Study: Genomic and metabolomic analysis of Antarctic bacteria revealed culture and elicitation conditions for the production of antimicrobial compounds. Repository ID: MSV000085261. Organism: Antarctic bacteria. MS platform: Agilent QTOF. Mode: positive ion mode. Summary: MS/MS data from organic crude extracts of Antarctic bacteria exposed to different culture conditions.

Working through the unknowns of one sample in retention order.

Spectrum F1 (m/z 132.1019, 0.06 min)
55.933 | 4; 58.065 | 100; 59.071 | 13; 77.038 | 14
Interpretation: C6H14NO2+; most likely C6H13NO2 as [M+H]+. No structure assigned. Estimated probability 0.74.
Structure candidates, most likely first: Alanine betaine, CC(C(=O)[O-])[N+](C)(C)C as [M+H]+ 29%; (2-methoxy-2-oxoethyl)-trimethylazanium, COC(=O)C[N+](C)(C)C as [M]+ 7%; Beta-alanine betaine, C[N+](C)(C)CCC(=O)[O-] as [M+H]+ 4%; (3-hydroxy-2-oxopropyl)-trimethylazanium, C[N+](C)(C)CC(=O)CO as [M]+ 4%; something else 56%
Peaks: 58.065: C3H8N+

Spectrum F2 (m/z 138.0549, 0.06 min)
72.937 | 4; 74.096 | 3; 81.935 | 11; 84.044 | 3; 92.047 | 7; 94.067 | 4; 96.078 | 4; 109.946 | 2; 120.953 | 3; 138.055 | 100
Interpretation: Composition C7H8NO2+; not identified further. A better scan would help confirm this.

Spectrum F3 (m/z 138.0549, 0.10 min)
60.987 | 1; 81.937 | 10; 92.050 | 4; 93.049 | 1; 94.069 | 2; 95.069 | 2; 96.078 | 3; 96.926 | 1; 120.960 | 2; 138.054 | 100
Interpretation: Composition C7H8NO2+; not identified further. A better scan would help confirm this.

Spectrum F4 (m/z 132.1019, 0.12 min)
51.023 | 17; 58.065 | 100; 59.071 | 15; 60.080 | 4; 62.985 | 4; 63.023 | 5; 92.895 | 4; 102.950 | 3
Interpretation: C6H14NO2+; most likely C6H13NO2 as [M+H]+. No structure assigned. Estimated probability 0.70.
Structure candidates, most likely first: Alanine betaine, CC(C(=O)[O-])[N+](C)(C)C as [M+H]+ 22%; (2-methoxy-2-oxoethyl)-trimethylazanium, COC(=O)C[N+](C)(C)C as [M]+ 6%; Beta-alanine betaine, C[N+](C)(C)CCC(=O)[O-] as [M+H]+ 5%; (3-hydroxy-2-oxopropyl)-trimethylazanium, C[N+](C)(C)CC(=O)CO as [M]+ 3%; something else 64%
Peaks: 51.023: C4H3+; 58.065: C3H8N+; 60.080: C3H10N+; 63.023: C5H3+

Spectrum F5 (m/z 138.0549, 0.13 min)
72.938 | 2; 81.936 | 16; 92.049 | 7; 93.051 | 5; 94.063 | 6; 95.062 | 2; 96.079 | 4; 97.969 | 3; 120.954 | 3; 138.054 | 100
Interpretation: Composition C7H8NO2+; not identified further. A better scan would help confirm this.

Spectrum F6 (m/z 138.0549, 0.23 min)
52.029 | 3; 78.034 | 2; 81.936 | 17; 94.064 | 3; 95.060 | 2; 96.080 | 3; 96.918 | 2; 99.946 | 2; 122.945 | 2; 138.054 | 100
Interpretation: Composition C7H8NO2+; not identified further. A better scan would help confirm this.

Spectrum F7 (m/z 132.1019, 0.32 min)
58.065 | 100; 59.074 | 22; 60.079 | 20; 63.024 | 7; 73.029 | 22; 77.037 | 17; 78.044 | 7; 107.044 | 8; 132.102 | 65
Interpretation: C6H14NO2+; most likely C6H13NO2 as [M+H]+. No structure assigned. Estimated probability 0.89.
Structure candidates for C6H13NO2 [M+H]+, most likely first: Beta-alanine betaine, C[N+](C)(C)CCC(=O)[O-] 55%; something else 45%
Peaks: 58.065: C3H8N+; 60.079: C3H10N+; 63.024: C5H3+; 73.029: C3H5O2+; 132.102: C6H14NO2+ (precursor)

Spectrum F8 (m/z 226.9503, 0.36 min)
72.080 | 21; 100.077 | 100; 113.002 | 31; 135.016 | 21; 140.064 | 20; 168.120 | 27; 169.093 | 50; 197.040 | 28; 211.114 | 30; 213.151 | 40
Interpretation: Probably not a sample metabolite as such: salt cluster ion, C3HO4F3Na3+. A better scan would help confirm this. Estimated probability 0.95.

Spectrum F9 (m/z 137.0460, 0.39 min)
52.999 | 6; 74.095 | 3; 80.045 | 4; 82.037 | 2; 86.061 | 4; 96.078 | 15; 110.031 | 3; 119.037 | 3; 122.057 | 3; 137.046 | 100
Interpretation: Composition C5H5N4O+; not identified further. A better scan would help confirm this.

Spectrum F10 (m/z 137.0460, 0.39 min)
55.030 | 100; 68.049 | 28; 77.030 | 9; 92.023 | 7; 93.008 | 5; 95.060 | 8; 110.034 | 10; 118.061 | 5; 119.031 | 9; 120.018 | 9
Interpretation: [M+H]+ of C5H4N4O; best candidate, uncertain: Allopurinol, Oc1ncnc2n[nH]cc12. Estimated probability 0.53.
Structure candidates for C5H4N4O [M+H]+, most likely first: Allopurinol, Oc1ncnc2n[nH]cc12 53%; Hypoxanthine, Oc1ncnc2nc[nH]c12 9%; 8H-purin-2-ol, Oc1ncc2c(n1)=NCN=2 7%; something else 31%
Peaks: 55.030: C2H3N2+; 92.023: C4H2N3+; 93.008: C4HN2O+; 110.034: C4H4N3O+

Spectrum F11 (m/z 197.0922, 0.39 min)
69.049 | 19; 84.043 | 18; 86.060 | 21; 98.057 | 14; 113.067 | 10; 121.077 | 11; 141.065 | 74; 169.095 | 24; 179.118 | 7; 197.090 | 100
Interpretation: Composition C9H13N2O3+; not identified further. A better scan would help confirm this. Estimated probability 0.97.
Structure candidates, most likely first: CC=C1NC(=O)C2CC(O)CN2C1=O as [M+H]+ (in silico) 10%; O=C1NC(CCO)C(=O)N2CC(O)CC12 as [M+H-H2O]+ 5%; something else 85%
Peaks: 84.043: C4H6NO+; 86.060: C4H8NO+; 121.077: C7H9N2+; 141.065: C6H9N2O2+; 197.090: C9H13N2O3+ (precursor)

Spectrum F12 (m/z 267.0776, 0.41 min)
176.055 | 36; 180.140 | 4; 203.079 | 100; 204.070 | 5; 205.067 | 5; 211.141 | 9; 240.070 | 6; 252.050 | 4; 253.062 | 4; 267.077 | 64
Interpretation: Best ion formula, uncertain: C10H16N2NaO3S+. A better scan would help confirm this. Estimated probability 0.68.
Structure candidates for C10H16N2O3S [M+Na]+, most likely first: Cyclo(L-Pro-OMet), C[S+]([O-])CCC1NC(=O)C2CCCN2C1=O 26%; something else 74%
Peaks: 203.079: C9H12N2NaO2+; 204.070: C8H14NO3S+; 267.077: C10H16N2NaO3S+ (precursor)

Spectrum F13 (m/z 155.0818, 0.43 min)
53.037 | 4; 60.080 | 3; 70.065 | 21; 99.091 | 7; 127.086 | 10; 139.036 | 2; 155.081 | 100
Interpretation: Likely Cyclo-prolylglycine, O=C1NCC(=O)N2CCCC12 or a close isomer (C7H10N2O2, [M+H]+). Estimated probability 0.87.
Structure candidates for C7H10N2O2 [M+H]+, most likely first: Cyclo-prolylglycine, O=C1NCC(=O)N2CCCC12 87%; something else 13%
Peaks: 53.037: C4H5+; 70.065: C4H8N+; 99.091: C5H11N2+; 127.086: C6H11N2O+; 155.081: C7H11N2O2+ (precursor)

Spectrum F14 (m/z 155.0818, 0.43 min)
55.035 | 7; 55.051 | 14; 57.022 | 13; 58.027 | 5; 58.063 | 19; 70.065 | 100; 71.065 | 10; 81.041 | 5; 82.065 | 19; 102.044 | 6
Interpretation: C7H11N2O2+; most likely C7H10N2O2 as [M+H]+. No structure assigned. A better scan would help confirm this. Estimated probability 0.92.
Structure candidates for C7H10N2O2 [M+H]+, most likely first: Cyclo-prolylglycine, O=C1NCC(=O)N2CCCC12 43%; 6,7,8,8a-tetrahydro-4H-pyrrolo[1,2-a]pyrazine-1,3-dione, O=C1CN2CCCC2C(=O)N1 20%; something else 37%
Peaks: 70.065: C4H8N+; 82.065: C5H8N+

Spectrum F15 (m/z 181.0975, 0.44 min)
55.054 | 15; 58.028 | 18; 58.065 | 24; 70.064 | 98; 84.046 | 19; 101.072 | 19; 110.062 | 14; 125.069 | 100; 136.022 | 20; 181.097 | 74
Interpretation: Best ion formula, uncertain: C9H13N2O2+. Estimated probability 0.60.
Peaks: 55.054: C4H7+; 58.028: C2H4NO+; 58.065: C3H8N+; 70.064: C4H8N+; 101.072: C4H9N2O+; 181.097: C9H13N2O2+ (precursor)

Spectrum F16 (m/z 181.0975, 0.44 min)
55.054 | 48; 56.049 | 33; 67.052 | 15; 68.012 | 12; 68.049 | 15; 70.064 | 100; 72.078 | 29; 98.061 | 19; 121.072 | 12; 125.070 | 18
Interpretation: Best ion formula, uncertain: C9H13N2O2+. Estimated probability 0.70.
Peaks: 55.054: C4H7+; 56.049: C3H6N+; 68.012: C3H2NO+; 68.049: C4H6N+; 70.064: C4H8N+; 125.070: C6H9N2O+

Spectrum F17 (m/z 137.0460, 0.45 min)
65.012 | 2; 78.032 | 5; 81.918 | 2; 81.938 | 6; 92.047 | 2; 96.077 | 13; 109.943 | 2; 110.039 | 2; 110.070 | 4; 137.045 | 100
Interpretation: Composition C5H5N4O+; not identified further. A better scan would help confirm this.

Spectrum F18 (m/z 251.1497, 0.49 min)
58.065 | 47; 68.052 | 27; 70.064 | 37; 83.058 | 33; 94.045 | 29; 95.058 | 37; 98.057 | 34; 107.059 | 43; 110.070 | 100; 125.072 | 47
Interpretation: Best ion formula, uncertain: C12H19N4O2+.

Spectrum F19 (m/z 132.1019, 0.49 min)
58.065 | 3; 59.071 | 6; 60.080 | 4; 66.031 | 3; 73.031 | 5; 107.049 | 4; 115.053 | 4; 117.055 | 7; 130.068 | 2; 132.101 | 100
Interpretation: Composition C6H14NO2+; not identified further. A better scan would help confirm this.

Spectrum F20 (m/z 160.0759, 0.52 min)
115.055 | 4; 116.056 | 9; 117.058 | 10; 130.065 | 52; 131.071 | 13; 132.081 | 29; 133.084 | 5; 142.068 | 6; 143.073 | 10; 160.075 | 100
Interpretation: [M+H]+ of C10H9NO; best candidate, uncertain: quinolin-4-ylmethanol, OCc1ccnc2ccccc12. Estimated probability 0.59.
Structure candidates for C10H9NO [M+H]+, most likely first: quinolin-4-ylmethanol, OCc1ccnc2ccccc12 59%; something else 41%
Peaks: 115.055: C9H7+; 130.065: C9H8N+; 132.081: C9H10N+; 160.075: C10H10NO+ (precursor)

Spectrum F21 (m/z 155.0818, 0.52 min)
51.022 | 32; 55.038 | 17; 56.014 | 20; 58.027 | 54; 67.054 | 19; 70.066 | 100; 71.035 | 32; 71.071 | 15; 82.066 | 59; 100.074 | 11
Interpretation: C7H11N2O2+; most likely C7H10N2O2 as [M+H]+. No structure assigned. Estimated probability 0.76.
Structure candidates for C7H10N2O2 [M+H]+, most likely first: Cyclo-prolylglycine, O=C1NCC(=O)N2CCCC12 29%; 6,7,8,8a-tetrahydro-4H-pyrrolo[1,2-a]pyrazine-1,3-dione, O=C1CN2CCCC2C(=O)N1 8%; something else 63%
Peaks: 51.022: C4H3+; 56.014: C2H2NO+; 67.054: C5H7+; 70.066: C4H8N+; 82.066: C5H8N+; 100.074: C5H10NO+

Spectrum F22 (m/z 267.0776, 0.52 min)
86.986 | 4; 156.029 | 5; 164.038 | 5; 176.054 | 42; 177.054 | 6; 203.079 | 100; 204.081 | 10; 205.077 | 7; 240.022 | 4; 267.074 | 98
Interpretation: Best ion formula, uncertain: C10H16N2NaO3S+. Estimated probability 0.70.
Structure candidates for C10H16N2O3S [M+Na]+, most likely first: Cyclo(L-Pro-OMet), C[S+]([O-])CCC1NC(=O)C2CCCN2C1=O 41%; something else 59%
Peaks: 164.038: C5H10NO3S+; 176.054: C10H10NS+; 203.079: C9H12N2NaO2+; 205.077: C9H14N2NaS+; 267.074: C10H16N2NaO3S+ (precursor)

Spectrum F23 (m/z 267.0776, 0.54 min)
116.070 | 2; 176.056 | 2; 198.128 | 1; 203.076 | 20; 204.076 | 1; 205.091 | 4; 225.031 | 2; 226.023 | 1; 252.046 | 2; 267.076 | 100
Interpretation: Best ion formula, uncertain: C10H16N2NaO3S+. A better scan would help confirm this.

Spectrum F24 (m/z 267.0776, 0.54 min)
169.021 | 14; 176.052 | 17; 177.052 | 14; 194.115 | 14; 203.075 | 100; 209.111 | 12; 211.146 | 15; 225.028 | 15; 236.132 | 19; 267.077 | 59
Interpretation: Best ion formula, uncertain: C10H16N2NaO3S+. A better scan would help confirm this. Estimated probability 0.69.
Structure candidates for C10H16N2O3S [M+Na]+, most likely first: Cyclo(L-Pro-OMet), C[S+]([O-])CCC1NC(=O)C2CCCN2C1=O 26%; something else 74%
Peaks: 177.052: C8H10NaO3+; 203.075: C9H15O3S+; 225.028: C7H10N2NaO3S+; 267.077: C10H16N2NaO3S+ (precursor)

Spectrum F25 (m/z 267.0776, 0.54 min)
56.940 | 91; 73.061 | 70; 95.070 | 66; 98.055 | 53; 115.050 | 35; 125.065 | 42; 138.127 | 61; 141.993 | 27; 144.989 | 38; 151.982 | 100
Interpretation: Best ion formula, uncertain: C10H16N2NaO3S+. A better scan would help confirm this. Some main peaks are unassigned, so the spectrum may be mixed.

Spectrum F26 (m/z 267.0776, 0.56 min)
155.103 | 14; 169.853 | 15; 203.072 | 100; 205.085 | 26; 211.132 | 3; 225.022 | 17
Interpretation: Best ion formula, uncertain: C10H16N2NaO3S+. A better scan would help confirm this.

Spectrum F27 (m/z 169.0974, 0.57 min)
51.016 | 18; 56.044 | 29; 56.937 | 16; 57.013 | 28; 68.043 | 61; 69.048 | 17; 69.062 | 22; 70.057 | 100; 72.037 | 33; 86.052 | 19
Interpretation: Best ion formula, uncertain: C8H13N2O2+. A better scan would help confirm this. Some main peaks are unassigned, so the spectrum may be mixed.

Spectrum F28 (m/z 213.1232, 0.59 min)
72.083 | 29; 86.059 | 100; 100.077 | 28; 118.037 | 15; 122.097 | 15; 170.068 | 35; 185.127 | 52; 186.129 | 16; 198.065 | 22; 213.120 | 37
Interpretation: Best ion formula, uncertain: C10H17N2O3+. Estimated probability 0.59.
Structure candidates for C10H16N2O3 [M+H]+, most likely first: staphyloamide B, CC(C)C1NC(=O)C2(O)CCCN2C1=O 14%; CC(C)C1NC(=O)C2CC(O)CN2C1=O 4%; something else 82%
Peaks: 86.059: C4H8NO+; 100.077: C5H10NO+; 122.097: C8H12N+; 185.127: C9H17N2O2+; 213.120: C10H17N2O3+ (precursor)

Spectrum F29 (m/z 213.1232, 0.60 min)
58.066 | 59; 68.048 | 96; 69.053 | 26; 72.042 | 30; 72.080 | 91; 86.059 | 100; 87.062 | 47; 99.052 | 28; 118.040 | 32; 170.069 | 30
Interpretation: C10H17N2O3+; most likely C10H16N2O3 as [M+H]+. No structure assigned.

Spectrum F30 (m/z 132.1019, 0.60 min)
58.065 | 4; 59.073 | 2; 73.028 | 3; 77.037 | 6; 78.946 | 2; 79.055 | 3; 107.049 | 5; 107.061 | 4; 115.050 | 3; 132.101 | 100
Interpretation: Best ion formula, uncertain: C6H14NO2+.
